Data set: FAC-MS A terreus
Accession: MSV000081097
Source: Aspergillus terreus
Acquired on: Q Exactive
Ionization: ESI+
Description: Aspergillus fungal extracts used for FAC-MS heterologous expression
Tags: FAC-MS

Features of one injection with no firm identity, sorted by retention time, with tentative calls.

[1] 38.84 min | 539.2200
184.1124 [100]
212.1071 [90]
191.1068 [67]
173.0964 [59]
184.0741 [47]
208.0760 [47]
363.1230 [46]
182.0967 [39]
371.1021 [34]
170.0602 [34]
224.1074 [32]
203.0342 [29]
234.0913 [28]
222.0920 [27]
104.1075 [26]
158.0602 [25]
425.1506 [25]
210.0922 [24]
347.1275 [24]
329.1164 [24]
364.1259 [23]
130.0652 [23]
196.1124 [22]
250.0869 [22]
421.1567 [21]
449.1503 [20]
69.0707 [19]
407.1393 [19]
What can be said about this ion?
Small ions: 130.0652 C9H8N+, 104.1075 C5H14NO+. Commonly read as 130.0652 (indole methylene), 104.1075 (choline), though other structures fit. No confident formula. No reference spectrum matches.

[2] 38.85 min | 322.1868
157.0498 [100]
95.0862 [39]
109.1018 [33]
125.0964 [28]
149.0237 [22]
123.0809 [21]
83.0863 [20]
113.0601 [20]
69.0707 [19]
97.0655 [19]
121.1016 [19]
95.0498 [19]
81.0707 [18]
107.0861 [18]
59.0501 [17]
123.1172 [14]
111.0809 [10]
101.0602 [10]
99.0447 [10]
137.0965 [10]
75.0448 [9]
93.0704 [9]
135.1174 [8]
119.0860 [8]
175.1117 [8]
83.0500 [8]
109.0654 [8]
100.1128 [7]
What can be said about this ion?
Small ions: 125.0964 C8H13O+, 121.1016 C9H13+, 113.0601 C6H9O2+, 109.1018 C8H13+, 107.0861 C8H11+, 97.0655 C6H9O+, 95.0862 C7H11+, 95.0498 C6H7O+. No confident formula. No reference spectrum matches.

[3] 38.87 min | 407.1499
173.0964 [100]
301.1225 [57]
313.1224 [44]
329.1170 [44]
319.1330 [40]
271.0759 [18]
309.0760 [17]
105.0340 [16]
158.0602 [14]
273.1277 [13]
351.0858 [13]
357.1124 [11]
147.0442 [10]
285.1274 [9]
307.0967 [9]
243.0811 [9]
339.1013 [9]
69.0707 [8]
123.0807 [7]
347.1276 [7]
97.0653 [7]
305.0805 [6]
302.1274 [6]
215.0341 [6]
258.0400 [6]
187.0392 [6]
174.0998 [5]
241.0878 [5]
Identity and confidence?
Probably not a sample metabolite as such: calcium adduct ion, CaC16H28N2O6Na+.

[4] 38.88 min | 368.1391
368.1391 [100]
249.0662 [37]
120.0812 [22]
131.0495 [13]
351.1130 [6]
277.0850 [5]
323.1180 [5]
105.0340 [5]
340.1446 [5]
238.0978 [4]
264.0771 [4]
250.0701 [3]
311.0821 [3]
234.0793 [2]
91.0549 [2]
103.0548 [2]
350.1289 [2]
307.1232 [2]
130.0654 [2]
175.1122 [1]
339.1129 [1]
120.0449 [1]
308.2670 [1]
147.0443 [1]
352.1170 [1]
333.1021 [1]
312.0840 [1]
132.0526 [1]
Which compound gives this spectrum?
Small ions: 120.0812 C8H10N+, 91.0549 C7H7+. Commonly read as 120.0812 (phenylalanine immonium), though other structures fit. No confident formula. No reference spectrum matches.

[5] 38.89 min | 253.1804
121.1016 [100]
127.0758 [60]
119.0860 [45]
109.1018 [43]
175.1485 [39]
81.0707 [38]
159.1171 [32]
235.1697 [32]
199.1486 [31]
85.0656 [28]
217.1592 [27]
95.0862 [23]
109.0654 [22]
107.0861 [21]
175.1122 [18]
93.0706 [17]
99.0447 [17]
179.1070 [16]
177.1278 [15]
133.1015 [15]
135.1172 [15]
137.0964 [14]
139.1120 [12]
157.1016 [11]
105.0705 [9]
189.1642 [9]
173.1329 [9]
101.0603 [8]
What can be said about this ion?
Small ions: 133.1015 C10H13+, 127.0758 C7H11O2+, 121.1016 C9H13+, 119.0860 C9H11+, 109.1018 C8H13+, 109.0654 C7H9O+, 107.0861 C8H11+, 99.0447 C5H7O2+. No confident formula. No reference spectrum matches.

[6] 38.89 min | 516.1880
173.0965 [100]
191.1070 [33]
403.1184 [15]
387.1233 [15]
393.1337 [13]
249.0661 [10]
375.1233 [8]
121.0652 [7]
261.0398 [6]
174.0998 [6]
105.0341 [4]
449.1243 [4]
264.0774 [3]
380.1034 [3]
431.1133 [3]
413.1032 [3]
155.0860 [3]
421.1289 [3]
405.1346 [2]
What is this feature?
Small ions: 121.0652 C8H9O+. No confident formula. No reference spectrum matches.

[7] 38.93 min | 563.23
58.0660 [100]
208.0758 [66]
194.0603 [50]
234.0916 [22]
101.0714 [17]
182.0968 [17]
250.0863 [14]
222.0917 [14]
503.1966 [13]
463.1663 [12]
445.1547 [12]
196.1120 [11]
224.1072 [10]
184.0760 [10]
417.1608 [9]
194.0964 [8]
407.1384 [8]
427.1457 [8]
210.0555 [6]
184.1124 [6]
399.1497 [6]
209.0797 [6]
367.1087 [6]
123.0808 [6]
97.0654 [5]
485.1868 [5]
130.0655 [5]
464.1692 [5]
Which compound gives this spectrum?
Small ions: 123.0808 C8H11O+, 101.0714 C4H9N2O+, 97.0654 C6H9O+. No confident formula. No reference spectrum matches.

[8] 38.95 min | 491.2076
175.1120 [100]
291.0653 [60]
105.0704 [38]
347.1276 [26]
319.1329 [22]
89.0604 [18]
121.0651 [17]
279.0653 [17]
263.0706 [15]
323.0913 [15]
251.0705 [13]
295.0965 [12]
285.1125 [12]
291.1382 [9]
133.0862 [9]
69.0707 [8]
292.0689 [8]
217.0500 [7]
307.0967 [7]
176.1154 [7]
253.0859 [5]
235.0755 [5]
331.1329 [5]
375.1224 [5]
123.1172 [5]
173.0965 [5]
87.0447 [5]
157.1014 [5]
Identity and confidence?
Small ions: 133.0862 C6H13O3+, 121.0651 C8H9O+, 105.0704 C8H9+, 89.0604 C4H9O2+. Commonly read as 89.0604 (polyethylene glycol unit), though other structures fit. No confident formula. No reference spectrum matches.
